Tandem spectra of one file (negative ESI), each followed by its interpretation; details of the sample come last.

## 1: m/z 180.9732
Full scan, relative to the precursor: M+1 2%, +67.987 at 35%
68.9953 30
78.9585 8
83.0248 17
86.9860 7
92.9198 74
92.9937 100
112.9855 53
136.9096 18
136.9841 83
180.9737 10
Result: Likely inorganic or metal-containing ion. (p = 0.80). Retention 8.3 min. Energy setting: 40.

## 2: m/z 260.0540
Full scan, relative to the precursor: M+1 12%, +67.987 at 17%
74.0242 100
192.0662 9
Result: [M-H+HCOONa]- of C10H11NO3; best candidate, uncertain: Phenylacetylglycine, O=C(O)CNC(=O)Cc1ccccc1. Another ion of the same compound would help confirm this. (p = 0.69). Retention 8.3 min. Energy setting: 40.
Fragment ions: 74.0242 = C2H4NO2- loss of C9H7NaO3 | 192.0662 = C10H10NO3- loss of CHNaO2

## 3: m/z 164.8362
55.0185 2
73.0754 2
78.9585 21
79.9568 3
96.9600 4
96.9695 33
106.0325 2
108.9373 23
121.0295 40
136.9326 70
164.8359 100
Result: Likely inorganic or metal-containing ion. (p = 0.80) The spectrum may be mixed. Retention 8.2 min. Energy setting: 40.

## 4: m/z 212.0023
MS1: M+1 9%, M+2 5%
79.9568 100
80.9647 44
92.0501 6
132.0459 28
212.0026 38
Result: [M-H]- of C8H7NO4S; best candidate, uncertain: Indoxyl sulfate, O=S(=O)(O)Oc1c[nH]c2ccccc12. Class: Organic sulfuric acids and derivatives. (p = 0.65). Retention 8.3 min. Energy setting: 40.
Fragment ions: 80.9647 = HO3S- loss of C8H5NO | 92.0501 = C6H6N- loss of C2O4S | 132.0459 = C8H6NO- loss of SO3 | 212.0026 = precursor
Candidates for C8H7NO4S [M-H]-, with the chance of each: Indoxyl sulfate, O=S(=O)(O)Oc1c[nH]c2ccccc12 0.65 | O=S(=O)(O)Oc1ccc2[nH]ccc2c1 (in silico) 0.03 | other 0.32

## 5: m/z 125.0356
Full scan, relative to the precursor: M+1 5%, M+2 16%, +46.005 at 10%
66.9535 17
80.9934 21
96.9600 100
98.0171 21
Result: Best ion formula, uncertain: C5H5N2O2-. Some main peaks are unassigned, so the spectrum may be mixed. Retention 8.2 min. Energy setting: 40.

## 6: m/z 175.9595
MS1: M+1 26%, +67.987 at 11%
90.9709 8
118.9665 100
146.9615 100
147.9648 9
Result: Likely inorganic or metal-containing ion. (p = 0.80). Retention 8.3 min. Energy setting: 40.

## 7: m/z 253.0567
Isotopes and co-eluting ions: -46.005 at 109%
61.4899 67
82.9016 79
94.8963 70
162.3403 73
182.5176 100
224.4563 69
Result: The ion is C8H13O9-. Another ion of the same compound would help confirm this. Some main peaks are unassigned, so the spectrum may be mixed. Retention 8.1 min. Energy setting: 40.

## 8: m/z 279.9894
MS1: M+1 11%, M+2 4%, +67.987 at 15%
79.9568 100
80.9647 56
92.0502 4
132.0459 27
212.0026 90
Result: [M-H+HCOONa]- of C8H7NO4S; best candidate, uncertain: Indoxyl sulfate, O=S(=O)(O)Oc1c[nH]c2ccccc12. Class: Organic sulfuric acids and derivatives. Another ion of the same compound would help confirm this. (p = 0.61). Retention 8.2 min. Energy setting: 40.
Fragment ions: 80.9647 = HO3S- loss of C9H6NNaO3 | 92.0502 = C6H6N- loss of C3HNaO6S | 132.0459 = C8H6NO- loss of CHNaO5S | 212.0026 = C8H6NO4S- loss of CHNaO2

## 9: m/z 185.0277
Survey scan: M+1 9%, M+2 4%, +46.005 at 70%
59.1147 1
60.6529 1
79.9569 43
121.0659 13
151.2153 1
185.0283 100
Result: Best ion formula, uncertain: C8H9O3S-. Another ion of the same compound would help confirm this. (p = 0.89). Retention 8.2 min. Energy setting: 40.
Fragment ions: 121.0659 = C8H9O- loss of O2S | 185.0283 = precursor

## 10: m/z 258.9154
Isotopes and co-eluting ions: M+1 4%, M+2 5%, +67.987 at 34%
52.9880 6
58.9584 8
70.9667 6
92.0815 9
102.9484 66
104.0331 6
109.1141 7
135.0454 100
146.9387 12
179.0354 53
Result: Likely inorganic or metal-containing ion. A better scan would help confirm this. (p = 0.78). Retention 8.2 min. Energy setting: 40.

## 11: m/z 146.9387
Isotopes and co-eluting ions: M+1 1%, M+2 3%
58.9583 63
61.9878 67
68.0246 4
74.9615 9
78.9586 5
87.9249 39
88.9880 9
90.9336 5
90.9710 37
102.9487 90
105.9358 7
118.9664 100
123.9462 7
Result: Likely inorganic or metal-containing ion. (p = 0.80). Retention 8.2 min. Energy setting: 40.

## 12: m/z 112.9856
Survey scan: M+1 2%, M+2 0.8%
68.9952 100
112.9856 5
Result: Likely Trifluoroacetic acid, O=C(O)C(F)(F)F (C2HF3O2, [M-H]-). Class: Carboxylic acids and derivatives. A better scan would help confirm this. (p = 0.77). Retention 8.2 min. Energy setting: 40.
Fragment ions: 68.9952 = CF3- loss of CO2 | 112.9856 = precursor
Candidates for C2HF3O2 [M-H]-, with the chance of each: Trifluoroacetic acid, O=C(O)C(F)(F)F 0.77 | other 0.23

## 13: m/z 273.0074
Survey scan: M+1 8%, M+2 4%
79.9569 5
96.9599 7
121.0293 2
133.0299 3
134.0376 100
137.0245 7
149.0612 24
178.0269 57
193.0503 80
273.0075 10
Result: [M-H]- of C10H10O7S; best candidate, uncertain: ferulic acid 4-sulfate, COc1cc(C=CC(=O)O)ccc1OS(=O)(=O)O. Class: Cinnamic acids and derivatives. (p = 0.56). Retention 8.2 min. Energy setting: 40.
Fragment ions: 96.9599 = HO4S- loss of C10H8O3 | 134.0376 = C8H6O2-• | 137.0245 = C7H5O3- loss of C3H4O4S | 149.0612 = C9H9O2- loss of CO5S | 178.0269 = C9H6O4-• | 193.0503 = C10H9O4- loss of SO3 | 273.0075 = precursor
Candidates for C10H10O7S [M-H]-, with the chance of each: ferulic acid 4-sulfate, COc1cc(C=CC(=O)O)ccc1OS(=O)(=O)O 0.56 | Isoferulic acid 3-sulfate, COc1ccc(C=CC(=O)O)cc1OS(=O)(=O)O 0.09 | other 0.35

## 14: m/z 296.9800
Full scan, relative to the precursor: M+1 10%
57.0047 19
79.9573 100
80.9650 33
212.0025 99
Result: Likely inorganic or metal-containing ion. (p = 0.80). Retention 8.3 min. Energy setting: 40.

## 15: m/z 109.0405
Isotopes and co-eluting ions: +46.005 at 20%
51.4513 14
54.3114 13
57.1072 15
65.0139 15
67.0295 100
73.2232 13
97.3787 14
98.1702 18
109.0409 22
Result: C5H5N2O-; most likely C5H6N2O as [M-H]-. No structure assigned. A better scan would help confirm this. (p = 0.92). Retention 8.2 min. Energy setting: 40.
Fragment ions: 65.0139 = C3HN2- loss of C2H4O | 67.0295 = C3H3N2- loss of C2H2O | 109.0409 = precursor
Candidates for C5H6N2O [M-H]-, with the chance of each: N-[(Z)-2-cyanoethenyl]acetamide, CC(=O)NC=CC#N 0.39 | N-(1-cyanoethenyl)acetamide, C=C(C#N)NC(C)=O 0.07 | other 0.54

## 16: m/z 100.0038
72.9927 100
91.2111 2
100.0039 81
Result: C3H2NO3-; most likely C3H3NO3 as [M-H]-. No structure assigned. A better scan would help confirm this. (p = 0.72). Retention 8.2 min. Energy setting: 40.
Fragment ions: 72.9927 = C2HO3- loss of HCN | 100.0039 = precursor
Candidates for C3H3NO3 [M-H]-, with the chance of each: 2-cyano-2-hydroxyacetic acid, N#CC(O)C(=O)O (in silico) 0.11 | 4-hydroxy-2H-1,2-oxazol-5-one, O=c1o[nH]cc1O 0.03 | other 0.86

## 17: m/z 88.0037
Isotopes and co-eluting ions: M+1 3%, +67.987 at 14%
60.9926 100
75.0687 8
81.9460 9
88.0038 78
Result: Best ion formula, uncertain: C2H2NO3-. (p = 0.54). Retention 8.3 min. Energy setting: 40.
Fragment ions: 60.9926 = CHO3- loss of HCN | 88.0038 = precursor
Candidates for C2H3NO3 [M-H]-, with the chance of each: Oxamic acid, NC(=O)C(=O)O 0.37 | other 0.63

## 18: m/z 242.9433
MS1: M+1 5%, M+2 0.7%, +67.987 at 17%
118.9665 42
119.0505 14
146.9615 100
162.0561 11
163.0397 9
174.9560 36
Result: Likely inorganic or metal-containing ion. (p = 0.80). Retention 8.2 min. Energy setting: 40.

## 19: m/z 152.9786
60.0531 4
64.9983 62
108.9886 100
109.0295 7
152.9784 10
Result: Likely inorganic or metal-containing ion. A better scan would help confirm this. (p = 0.78). Retention 8.2 min. Energy setting: 40.

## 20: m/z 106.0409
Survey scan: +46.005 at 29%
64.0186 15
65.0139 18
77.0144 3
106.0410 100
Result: C5H4N3-; most likely C5H5N3 as [M-H]-. No structure assigned. A better scan would help confirm this. (p = 0.87). Retention 8.3 min. Energy setting: 40.
Fragment ions: 64.0186 = C4H2N- loss of CH2N2 | 65.0139 = C3HN2- loss of C2H3N | 77.0144 = C4HN2- loss of CH3N | 106.0410 = precursor

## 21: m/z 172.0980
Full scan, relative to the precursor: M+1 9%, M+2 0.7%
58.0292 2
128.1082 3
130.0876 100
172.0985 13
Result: Tentatively N-acetyl-l-leucine, CC(=O)NC(CC(C)C)C(=O)O or a related isomer (C8H15NO3, [M-H]-). Class: Carboxylic acids and derivatives. (p = 0.52). Retention 8.2 min. Energy setting: 40.
Fragment ions: 130.0876 = C6H12NO2- loss of C2H2O | 172.0985 = precursor
Candidates for C8H15NO3 [M-H]-, with the chance of each: N-acetyl-l-leucine, CC(=O)NC(CC(C)C)C(=O)O 0.52 | N-Acetyl-allo-isoleucine, CCC(C)C(NC(C)=O)C(=O)O 0.19 | other 0.29

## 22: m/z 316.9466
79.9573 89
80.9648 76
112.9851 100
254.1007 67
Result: Likely inorganic or metal-containing ion. (p = 0.65). Retention 8.2 min. Energy setting: 40.

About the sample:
Organism: Canis lupus familiaris
MS platform: Thermo Q Exactive Orbitrap
Preparation in this study: Serum (100 µL) precipitated with 8:1:1 acetonitrile:methanol:acetone, dried, reconstituted in 0.1% formic acid; reversed-phase C18-PFP UHPLC, Q Exactive Orbitrap, positive and negative ESI separate injections.
Material: serum
Sample: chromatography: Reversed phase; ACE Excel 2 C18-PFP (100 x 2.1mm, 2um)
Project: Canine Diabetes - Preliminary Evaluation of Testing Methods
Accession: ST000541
